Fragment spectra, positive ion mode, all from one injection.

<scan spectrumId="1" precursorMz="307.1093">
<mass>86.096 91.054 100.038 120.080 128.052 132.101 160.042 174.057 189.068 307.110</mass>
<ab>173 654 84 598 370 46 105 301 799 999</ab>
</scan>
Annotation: Formula candidates: C15H19N2O3S+ (100% of fragment height). Top candidate: [M+H]+ of C15H18N2O3S. If C15H19N2O3S+: peaks explained: 189.068 C7H13N2O2S+, 128.052 C6H10NS+, 120.080 C8H10N+, 91.054 C7H7+. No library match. Eluted at 5.5 min.

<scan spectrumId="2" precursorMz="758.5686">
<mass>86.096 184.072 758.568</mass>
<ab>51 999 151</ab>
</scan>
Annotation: Fragments: 184.072 C5H15NO4P+, 86.096 C5H12N+. Likely the lipid PC 34:2 (C42H80NO8P, [M+H]+). Eluted at 14.3 min.

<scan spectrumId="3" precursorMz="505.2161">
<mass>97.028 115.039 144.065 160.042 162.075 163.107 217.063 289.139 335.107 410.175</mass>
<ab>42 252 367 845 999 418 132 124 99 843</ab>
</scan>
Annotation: Low-mass fragments fit 163.107 C6H15N2O3+, 162.075 C6H12NO4+, 144.065 C6H10NO3+. Formula candidates: C26H37N2O4S2+ (100% of fragment height). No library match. Eluted at 2.3 min.

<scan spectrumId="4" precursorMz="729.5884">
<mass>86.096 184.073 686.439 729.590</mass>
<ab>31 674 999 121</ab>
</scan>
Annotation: Tentative composition C41H82N2O6P+. Much of the strong signal is not assigned to this ion. Eluted at 22.5 min.

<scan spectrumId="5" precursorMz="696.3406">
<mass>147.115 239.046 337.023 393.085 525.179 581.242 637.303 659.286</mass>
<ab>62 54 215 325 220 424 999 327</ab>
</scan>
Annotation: Formula candidates: C44H46N3O5+ (80% of fragment height). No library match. Eluted at 15.9 min.

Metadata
Source: Mus musculus
Acquired on: impact II
Preparation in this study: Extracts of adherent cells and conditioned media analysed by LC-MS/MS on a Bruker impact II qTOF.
Sample metadata: material: conditioned medium; treatment: exposed to B. thailandensis; time: 3 h post exposure; strain: LA-4
Dataset: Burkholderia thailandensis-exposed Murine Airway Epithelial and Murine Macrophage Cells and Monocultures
